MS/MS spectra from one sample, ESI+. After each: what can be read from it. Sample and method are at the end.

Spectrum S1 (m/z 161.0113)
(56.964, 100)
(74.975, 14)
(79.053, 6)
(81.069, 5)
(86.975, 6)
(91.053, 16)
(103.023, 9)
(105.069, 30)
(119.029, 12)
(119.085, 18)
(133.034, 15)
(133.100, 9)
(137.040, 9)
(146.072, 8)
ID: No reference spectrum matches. Formula: undetermined. Retention 3.5 min.

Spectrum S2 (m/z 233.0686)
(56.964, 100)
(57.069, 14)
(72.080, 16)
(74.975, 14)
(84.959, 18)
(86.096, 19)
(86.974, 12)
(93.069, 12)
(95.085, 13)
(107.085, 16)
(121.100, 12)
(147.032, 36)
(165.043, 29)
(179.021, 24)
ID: Likely calcium adduct ion: CaC8H17O5+. Retention 3.5 min.

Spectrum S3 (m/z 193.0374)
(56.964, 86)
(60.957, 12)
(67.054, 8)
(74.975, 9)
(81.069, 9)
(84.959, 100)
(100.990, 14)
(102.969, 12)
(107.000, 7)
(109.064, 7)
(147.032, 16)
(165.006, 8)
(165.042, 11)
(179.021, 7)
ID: Likely calcium adduct ion: CaC5H13O5+. Retention 3.5 min.

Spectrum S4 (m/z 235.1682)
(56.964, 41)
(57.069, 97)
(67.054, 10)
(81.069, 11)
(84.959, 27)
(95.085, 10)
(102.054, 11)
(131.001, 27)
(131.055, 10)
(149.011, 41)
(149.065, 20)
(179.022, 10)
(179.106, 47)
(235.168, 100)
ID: C15H23O2+; most likely C15H22O2 as [M+H]+. No structure assigned. Retention 3.5 min.

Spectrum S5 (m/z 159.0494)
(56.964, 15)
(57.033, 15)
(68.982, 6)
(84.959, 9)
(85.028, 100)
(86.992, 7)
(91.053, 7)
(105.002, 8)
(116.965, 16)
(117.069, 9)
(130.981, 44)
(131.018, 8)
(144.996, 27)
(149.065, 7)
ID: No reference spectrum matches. Formula: undetermined. Retention 3.5 min.

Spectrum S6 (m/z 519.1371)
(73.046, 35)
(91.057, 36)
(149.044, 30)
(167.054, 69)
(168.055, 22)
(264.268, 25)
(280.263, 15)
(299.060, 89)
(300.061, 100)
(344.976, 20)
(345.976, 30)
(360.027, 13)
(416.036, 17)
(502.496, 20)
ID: Reads as siloxane background ion. This scan alone may not settle the call. Retention 3.5 min.

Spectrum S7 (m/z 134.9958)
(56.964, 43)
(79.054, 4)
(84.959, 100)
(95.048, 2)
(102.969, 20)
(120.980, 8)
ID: Likely calcium adduct ion: CaC2H7O4+. Retention 3.4 min.

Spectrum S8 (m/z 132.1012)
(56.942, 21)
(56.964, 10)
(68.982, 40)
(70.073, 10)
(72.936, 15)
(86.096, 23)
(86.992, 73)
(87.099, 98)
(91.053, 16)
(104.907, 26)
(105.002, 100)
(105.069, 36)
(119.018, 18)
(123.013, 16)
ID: Composition C6H14NO2+; not identified further. This scan alone may not settle the call. Much of the strong signal is not assigned to this ion. Retention 3.5 min.

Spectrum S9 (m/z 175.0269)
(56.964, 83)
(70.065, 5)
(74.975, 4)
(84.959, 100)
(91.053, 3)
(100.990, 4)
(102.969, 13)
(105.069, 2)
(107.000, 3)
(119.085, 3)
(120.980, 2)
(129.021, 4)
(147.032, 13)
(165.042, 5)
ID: Likely calcium adduct ion: CaC5H11O4+. Retention 3.5 min.

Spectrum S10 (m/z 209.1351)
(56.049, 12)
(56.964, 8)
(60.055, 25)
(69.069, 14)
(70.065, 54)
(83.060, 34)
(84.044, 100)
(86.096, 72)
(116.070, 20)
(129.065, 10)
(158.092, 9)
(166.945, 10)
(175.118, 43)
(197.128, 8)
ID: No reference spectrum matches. Formula: undetermined. By mass alone: 86.096 C5H12N+, 84.044 C4H6NO+, 83.060 C4H7N2+, 70.065 C4H8N+, 69.069 C5H9+, 56.049 C3H6N+. Possible markers: 86.096 (leucine or isoleucine immonium), 84.044 (glutamate or glutamine fragment), 70.065 (proline immonium). Retention 3.5 min.

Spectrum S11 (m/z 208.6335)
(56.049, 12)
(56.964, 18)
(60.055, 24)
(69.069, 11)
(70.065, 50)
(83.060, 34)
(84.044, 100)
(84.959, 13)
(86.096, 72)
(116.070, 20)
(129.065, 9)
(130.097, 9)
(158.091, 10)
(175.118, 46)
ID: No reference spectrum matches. Formula: undetermined. Retention 3.4 min.

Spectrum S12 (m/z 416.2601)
(73.046, 60)
(86.096, 18) <C5H12N+>
(91.056, 100)
(116.069, 20) <C5H10NO2+>
(129.065, 23) <C5H9N2O2+>
(158.091, 34) <C6H12N3O2+>
(175.118, 60) <C6H15N4O2+>
(196.143, 29) <C10H18N3O+>
(197.127, 38) <C10H17N2O2+>
(214.153, 21) <C10H20N3O2+>
(344.975, 27)
(345.975, 64)
(346.973, 28)
(416.260, 94) <precursor>
ID: Composition C17H34N7O5+; not identified further. Class: Polypeptides. This scan alone may not settle the call. Retention 3.5 min.

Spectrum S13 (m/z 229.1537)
(56.964, 3)
(58.065, 9) <C3H8N+>
(59.072, 2)
(60.080, 11) <C3H10N+>
(70.064, 43) <C4H8N+>
(96.080, 1)
(109.100, 1)
(114.054, 5) <C5H8NO2+>
(114.090, 2)
(116.070, 1)
(124.075, 5) <C7H10NO+>
(142.085, 46) <C7H12NO2+ (C4H9NO lost)>
(170.080, 2) <C8H12NO3+ (C3H9N lost)>
(229.153, 100) <precursor>
ID: Tentatively Tmap, CC(C(=O)N1CCCC1C(=O)[O-])[N+](C)(C)C (C11H21N2O3, [M]+). Class: Carboxylic acids and derivatives. Retention 3.5 min.
Possible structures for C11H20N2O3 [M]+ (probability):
0.69 Tmap, CC(C(=O)N1CCCC1C(=O)[O-])[N+](C)(C)C
0.31 something else

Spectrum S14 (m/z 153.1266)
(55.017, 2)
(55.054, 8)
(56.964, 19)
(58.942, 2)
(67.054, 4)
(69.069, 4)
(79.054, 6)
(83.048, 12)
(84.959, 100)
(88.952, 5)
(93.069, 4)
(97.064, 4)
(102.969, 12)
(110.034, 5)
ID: C10H17O+; most likely C10H16O as [M+H]+. No structure assigned. Much of the strong signal is not assigned to this ion. Retention 3.5 min.

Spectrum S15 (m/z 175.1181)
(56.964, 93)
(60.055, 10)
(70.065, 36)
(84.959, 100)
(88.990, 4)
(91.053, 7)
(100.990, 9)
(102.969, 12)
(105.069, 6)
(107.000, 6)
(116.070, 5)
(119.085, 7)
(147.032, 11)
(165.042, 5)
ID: Tentative composition C6H15N4O2+. The call may need more than this one scan. Much of the strong signal is not assigned to this ion. Retention 3.5 min.

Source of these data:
Organism: Homo sapiens
MS platform: Orbitrap Fusion Lumos
Method: C18 HSS T3, positive mode
Extract: cold ethanol protein precipitation
Group: suite 3 material A
Material: plasma (NIST RM 8231 suite)
Data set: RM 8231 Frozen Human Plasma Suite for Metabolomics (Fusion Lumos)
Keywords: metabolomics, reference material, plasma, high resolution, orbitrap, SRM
